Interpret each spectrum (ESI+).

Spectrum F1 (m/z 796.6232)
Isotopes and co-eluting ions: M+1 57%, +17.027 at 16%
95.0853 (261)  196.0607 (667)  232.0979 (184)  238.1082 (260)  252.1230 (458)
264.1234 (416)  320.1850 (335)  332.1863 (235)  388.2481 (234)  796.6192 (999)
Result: Fragments with one fitting formula: 95.0853 C7H11+. RT = 19.3 min Energy setting: 30.

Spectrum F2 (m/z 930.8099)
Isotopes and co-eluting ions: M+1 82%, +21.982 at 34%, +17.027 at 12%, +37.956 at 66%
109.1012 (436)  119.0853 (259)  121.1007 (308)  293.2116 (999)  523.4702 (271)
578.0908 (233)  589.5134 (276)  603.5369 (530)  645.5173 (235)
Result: Fragments with one fitting formula: 121.1007 C9H13+, 119.0853 C9H11+, 109.1012 C8H13+. RT = 19.3 min Energy setting: 30.

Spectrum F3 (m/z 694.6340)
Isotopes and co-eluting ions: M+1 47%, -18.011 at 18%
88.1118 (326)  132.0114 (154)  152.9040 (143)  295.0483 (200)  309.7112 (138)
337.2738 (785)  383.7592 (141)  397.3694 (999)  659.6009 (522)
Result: Best ion formula, uncertain: C43H84NO5+. This scan alone may not settle the call. RT = 19.3 min Energy setting: 30.

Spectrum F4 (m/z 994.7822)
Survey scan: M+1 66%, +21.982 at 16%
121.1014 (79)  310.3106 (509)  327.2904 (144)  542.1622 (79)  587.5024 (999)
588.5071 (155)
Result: C58H109NO9P+; most likely C58H108NO9P as [M+H]+. No structure assigned. RT = 19.3 min Energy setting: 30.
Chance of each structure for C58H108NO9P [M+H]+: 0.17 CCCCCC=CCC=CCC=CCCCCC(=O)OCC(COP(=O)(O)OCCNC(=O)CCCCCCCCCCCCCCCCC)OC(=O)CCCCCCCCCCCCCCCC; 0.14 CCCCCC=CCC=CCC=CCCCCC(=O)OC(COC(=O)CCCCCCCCCCCCCCCC)COP(=O)(O)OCCNC(=O)CCCCCCCCCCCCCCCCC; 0.69 something else
Peak assignments: 587.5024 C38H67O4+; 327.2904 C23H37N+•; 310.3106 C20H40NO+; 121.1014 C9H13+

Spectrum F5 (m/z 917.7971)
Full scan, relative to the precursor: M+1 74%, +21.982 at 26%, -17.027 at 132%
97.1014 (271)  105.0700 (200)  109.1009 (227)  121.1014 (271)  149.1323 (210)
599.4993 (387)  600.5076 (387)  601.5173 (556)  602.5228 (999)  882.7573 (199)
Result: Best ion formula, uncertain: C57H106NO7+. What was isolated is the M+1 isotope of that ion. RT = 19.3 min Energy setting: 30.

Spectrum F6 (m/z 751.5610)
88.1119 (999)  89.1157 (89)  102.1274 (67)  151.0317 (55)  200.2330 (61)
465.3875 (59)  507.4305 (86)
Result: Fragments with one fitting formula: 102.1274 C6H16N+, 88.1119 C5H14N+. The spectrum may be mixed. RT = 19.3 min Energy setting: 30.

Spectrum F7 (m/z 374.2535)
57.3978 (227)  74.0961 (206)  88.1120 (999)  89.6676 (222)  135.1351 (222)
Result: Best ion formula, uncertain: C19H36NO6+. This scan alone may not settle the call. The spectrum may be mixed. RT = 19.3 min Energy setting: 30.
Peak assignments: 88.1120 C5H14N+; 74.0961 C4H12N+

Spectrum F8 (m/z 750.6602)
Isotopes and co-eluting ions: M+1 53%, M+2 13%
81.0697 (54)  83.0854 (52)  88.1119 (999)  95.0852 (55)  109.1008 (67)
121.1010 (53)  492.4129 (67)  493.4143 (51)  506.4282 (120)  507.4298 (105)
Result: Best ion formula, uncertain: C46H88NO6+. This scan alone may not settle the call. RT = 19.3 min Energy setting: 30.
Peak assignments: 121.1010 C9H13+; 109.1008 C8H13+; 95.0852 C7H11+; 83.0854 C6H11+; 81.0697 C6H9+

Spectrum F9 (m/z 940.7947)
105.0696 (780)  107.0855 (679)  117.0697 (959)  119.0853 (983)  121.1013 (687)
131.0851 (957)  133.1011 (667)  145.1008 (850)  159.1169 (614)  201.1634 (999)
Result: Best ion formula, uncertain: C59H106NO7+. The spectrum may be mixed. RT = 19.3 min Energy setting: 30.
Peak assignments: 201.1634 C15H21+; 159.1169 C12H15+; 145.1008 C11H13+; 133.1011 C10H13+; 131.0851 C10H11+; 121.1013 C9H13+; 119.0853 C9H11+; 117.0697 C9H9+; 107.0855 C8H11+; 105.0696 C8H9+

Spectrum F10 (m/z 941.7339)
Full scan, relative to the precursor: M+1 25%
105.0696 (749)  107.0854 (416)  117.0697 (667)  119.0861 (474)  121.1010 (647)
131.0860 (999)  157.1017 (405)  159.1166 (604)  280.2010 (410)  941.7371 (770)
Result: Best ion formula, uncertain: C60H97N2O6+. This ion alone may not settle the call. RT = 19.3 min Energy setting: 30.
Peak assignments: 941.7371 precursor; 159.1166 C12H15+; 157.1017 C12H13+; 131.0860 C10H11+; 121.1010 C9H13+; 119.0861 C9H11+; 117.0697 C9H9+; 107.0854 C8H11+; 105.0696 C8H9+

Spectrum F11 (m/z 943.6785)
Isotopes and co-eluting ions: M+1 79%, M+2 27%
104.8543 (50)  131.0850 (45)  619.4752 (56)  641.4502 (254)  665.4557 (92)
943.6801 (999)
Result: Ion formula C61H92NaO6+; adduct and structure open. This ion alone may not settle the call. RT = 19.3 min Energy setting: 30.

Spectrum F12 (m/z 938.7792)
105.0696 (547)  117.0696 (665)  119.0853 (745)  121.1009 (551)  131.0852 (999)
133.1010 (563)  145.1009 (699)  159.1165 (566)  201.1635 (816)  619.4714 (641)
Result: Best ion formula, uncertain: C57H105NNaO7+. This ion alone may not settle the call. The spectrum may be mixed. RT = 19.3 min Energy setting: 30.
Peak assignments: 201.1635 C15H21+; 159.1165 C12H15+; 145.1009 C11H13+; 133.1010 C10H13+; 131.0852 C10H11+; 121.1009 C9H13+; 119.0853 C9H11+; 117.0696 C9H9+; 105.0696 C8H9+

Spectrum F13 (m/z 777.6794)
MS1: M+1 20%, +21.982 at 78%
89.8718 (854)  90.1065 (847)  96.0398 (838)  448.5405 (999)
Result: Best ion formula, uncertain: C48H90NO6+. What was isolated is the M+1 isotope of that ion. RT = 19.3 min Energy setting: 30.

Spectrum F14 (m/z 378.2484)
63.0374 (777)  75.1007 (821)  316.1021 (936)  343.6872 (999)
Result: Best ion formula, uncertain: C18H36NO7+. This scan alone may not settle the call. Some main peaks are unassigned, so the spectrum may be mixed. The spectrum may be mixed. RT = 19.3 min Energy setting: 30.

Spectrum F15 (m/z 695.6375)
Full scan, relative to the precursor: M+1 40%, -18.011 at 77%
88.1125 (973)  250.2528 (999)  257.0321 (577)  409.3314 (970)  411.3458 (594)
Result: Best ion formula, uncertain: C43H84NO5+. What was isolated is the M+1 isotope of that ion. RT = 19.3 min Energy setting: 30.

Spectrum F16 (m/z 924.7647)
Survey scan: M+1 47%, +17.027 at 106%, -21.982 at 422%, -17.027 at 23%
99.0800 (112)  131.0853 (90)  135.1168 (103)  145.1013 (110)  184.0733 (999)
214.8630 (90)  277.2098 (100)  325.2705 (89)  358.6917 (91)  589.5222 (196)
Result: Fragments with one fitting formula: 145.1013 C11H13+, 135.1168 C10H15+, 131.0853 C10H11+, 99.0800 C6H11O+. RT = 19.3 min Energy setting: 30.

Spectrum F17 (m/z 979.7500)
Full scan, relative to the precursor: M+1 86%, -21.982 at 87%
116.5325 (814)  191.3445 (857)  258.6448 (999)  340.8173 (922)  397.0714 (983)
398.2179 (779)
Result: Best ion formula, uncertain: C63H99N2O6+. This ion alone may not settle the call. Some main peaks are unassigned, so the spectrum may be mixed. RT = 19.3 min Energy setting: 30.

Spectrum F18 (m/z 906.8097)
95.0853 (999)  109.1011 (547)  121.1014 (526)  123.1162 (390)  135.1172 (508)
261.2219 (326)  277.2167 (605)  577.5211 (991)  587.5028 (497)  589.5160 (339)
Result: Fragments with one fitting formula: 123.1162 C9H15+, 121.1014 C9H13+, 109.1011 C8H13+, 95.0853 C7H11+. The spectrum may be mixed. RT = 19.3 min Energy setting: 30.

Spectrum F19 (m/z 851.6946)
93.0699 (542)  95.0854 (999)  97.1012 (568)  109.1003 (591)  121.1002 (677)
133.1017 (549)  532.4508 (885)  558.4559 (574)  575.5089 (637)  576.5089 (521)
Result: Ion formula C54H92NO6+; adduct and structure open. What was isolated is the M+1 isotope of that ion. The spectrum may be mixed. RT = 19.3 min Energy setting: 30.

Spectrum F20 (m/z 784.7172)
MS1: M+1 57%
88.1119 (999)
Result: Best ion formula, uncertain: C51H94NO4+. This scan alone may not settle the call. RT = 19.3 min Energy setting: 30.

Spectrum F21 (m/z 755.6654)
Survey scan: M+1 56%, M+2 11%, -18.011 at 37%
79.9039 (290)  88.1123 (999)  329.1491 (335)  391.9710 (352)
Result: Best ion formula, uncertain: C48H87N2O4+. This ion alone may not settle the call. RT = 19.3 min Energy setting: 30.
Peak assignments: 88.1123 C5H14N+

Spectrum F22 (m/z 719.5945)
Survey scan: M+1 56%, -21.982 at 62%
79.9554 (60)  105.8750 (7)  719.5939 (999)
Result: Best ion formula, uncertain: C46H80NaO4+. This ion alone may not settle the call. RT = 19.3 min Energy setting: 30.

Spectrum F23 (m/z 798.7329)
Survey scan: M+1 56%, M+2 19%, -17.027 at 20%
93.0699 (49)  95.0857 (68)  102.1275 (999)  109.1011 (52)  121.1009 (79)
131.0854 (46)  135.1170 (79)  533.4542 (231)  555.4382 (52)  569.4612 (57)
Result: Fragments with one fitting formula: 121.1009 C9H13+, 109.1011 C8H13+, 102.1275 C6H16N+, 95.0857 C7H11+. RT = 19.3 min Energy setting: 30.

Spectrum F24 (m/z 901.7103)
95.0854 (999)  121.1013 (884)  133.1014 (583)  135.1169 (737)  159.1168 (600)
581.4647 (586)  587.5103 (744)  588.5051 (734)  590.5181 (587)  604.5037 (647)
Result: Ion formula C58H94NO6+; adduct and structure open. What was isolated is the M+1 isotope of that ion. The spectrum may be mixed. RT = 19.4 min Energy setting: 30.

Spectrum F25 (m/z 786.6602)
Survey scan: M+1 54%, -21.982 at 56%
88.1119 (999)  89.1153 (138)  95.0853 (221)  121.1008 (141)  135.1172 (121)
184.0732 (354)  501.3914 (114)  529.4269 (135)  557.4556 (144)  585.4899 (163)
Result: Fragments with one fitting formula: 121.1008 C9H13+, 95.0853 C7H11+, 88.1119 C5H14N+. RT = 19.4 min Energy setting: 30.

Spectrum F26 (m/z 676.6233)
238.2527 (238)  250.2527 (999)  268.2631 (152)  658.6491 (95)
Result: Tentatively the lipid Cer 43:3;O3 (C43H81NO4, [M+H]+). The spectrum may be mixed. RT = 19.4 min Energy setting: 30.
Peak assignments: 268.2631 C17H34NO+; 250.2527 C17H32N+; 238.2527 C16H32N+

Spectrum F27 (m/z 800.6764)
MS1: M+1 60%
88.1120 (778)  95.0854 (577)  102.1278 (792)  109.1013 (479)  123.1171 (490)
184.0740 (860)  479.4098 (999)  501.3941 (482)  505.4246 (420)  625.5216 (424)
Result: Fragments with one fitting formula: 109.1013 C8H13+, 102.1278 C6H16N+, 95.0854 C7H11+, 88.1120 C5H14N+. RT = 19.4 min Energy setting: 30.

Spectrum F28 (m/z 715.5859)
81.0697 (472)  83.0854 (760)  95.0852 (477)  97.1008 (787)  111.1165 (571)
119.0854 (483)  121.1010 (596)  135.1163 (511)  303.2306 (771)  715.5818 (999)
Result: Best ion formula, uncertain: C43H80NaO6+. The spectrum may be mixed. RT = 19.4 min Energy setting: 30.
Peak assignments: 715.5818 precursor; 303.2306 C20H31O2+; 135.1163 C10H15+; 121.1010 C9H13+; 119.0854 C9H11+; 111.1165 C8H15+; 97.1008 C7H13+; 95.0852 C7H11+; 83.0854 C6H11+; 81.0697 C6H9+

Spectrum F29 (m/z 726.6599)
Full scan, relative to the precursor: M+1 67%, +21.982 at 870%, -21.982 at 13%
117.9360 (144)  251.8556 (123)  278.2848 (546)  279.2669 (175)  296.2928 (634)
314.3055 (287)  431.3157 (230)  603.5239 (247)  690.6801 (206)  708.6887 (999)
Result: Best ion formula, uncertain: C44H88NO6+. Some main peaks are unassigned, so the spectrum may be mixed. RT = 19.4 min Energy setting: 30.

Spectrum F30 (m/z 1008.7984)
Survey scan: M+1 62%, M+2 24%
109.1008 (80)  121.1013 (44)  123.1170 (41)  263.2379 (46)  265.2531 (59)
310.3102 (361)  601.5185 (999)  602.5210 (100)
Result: C59H111NO9P+; most likely C59H110NO9P as [M+H]+. No structure assigned. Likely class: Glycerophospholipids. RT = 19.4 min Energy setting: 30.
Chance of each structure for C59H110NO9P [M+H]+: 0.29 CCCCCC=CCC=CCCCCCCCC(=O)OC(COC(=O)CCCCCCCCCC=CCCCCCC)COP(=O)(O)OCCNC(=O)CCCCCCCCCCCCCCCCC; 0.71 something else
Peak assignments: 601.5185 C39H69O4+; 310.3102 C20H40NO+; 123.1170 C9H15+; 121.1013 C9H13+; 109.1008 C8H13+

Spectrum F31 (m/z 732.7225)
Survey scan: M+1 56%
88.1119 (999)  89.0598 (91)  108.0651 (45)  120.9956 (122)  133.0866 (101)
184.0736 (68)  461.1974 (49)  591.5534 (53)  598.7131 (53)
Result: Fragments with one fitting formula: 89.0598 C4H9O2+, 88.1119 C5H14N+. Tentative formulas, best first: C48H94NO3+ 0.87. RT = 19.4 min Energy setting: 30.

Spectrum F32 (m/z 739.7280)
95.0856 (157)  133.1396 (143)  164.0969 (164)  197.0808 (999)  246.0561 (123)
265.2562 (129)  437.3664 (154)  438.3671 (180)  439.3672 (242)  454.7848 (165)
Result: Fragments with one fitting formula: 95.0856 C7H11+. Tentative formulas, best first: C46H95N2O4+ 0.28. The spectrum may be mixed. RT = 19.4 min Energy setting: 30.

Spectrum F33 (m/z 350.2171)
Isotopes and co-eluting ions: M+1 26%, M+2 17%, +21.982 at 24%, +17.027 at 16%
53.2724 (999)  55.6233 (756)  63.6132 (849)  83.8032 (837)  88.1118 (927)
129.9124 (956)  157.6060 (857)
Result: Best ion formula, uncertain: C16H32NO7+. This ion alone may not settle the call. Some main peaks are unassigned, so the spectrum may be mixed. RT = 19.4 min Energy setting: 30.

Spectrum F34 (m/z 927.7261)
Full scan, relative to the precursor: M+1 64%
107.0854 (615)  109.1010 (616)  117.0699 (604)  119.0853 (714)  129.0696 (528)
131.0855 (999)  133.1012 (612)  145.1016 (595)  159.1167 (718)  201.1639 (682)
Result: Ion formula C60H96NO6+; adduct and structure open. What was isolated is the M+1 isotope of that ion. RT = 19.4 min Energy setting: 30.

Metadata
Organism: Caenorhabditis elegans
Mass spectrometer: Thermo Orbitrap ID-X Tribrid
Time: day 1 adult
Method: positive mode lipidomics, C18
Genotype: wild type
Material: whole worms (day 1 adults)
Medium: NGM plates with OP50, 51 mM NaCl
This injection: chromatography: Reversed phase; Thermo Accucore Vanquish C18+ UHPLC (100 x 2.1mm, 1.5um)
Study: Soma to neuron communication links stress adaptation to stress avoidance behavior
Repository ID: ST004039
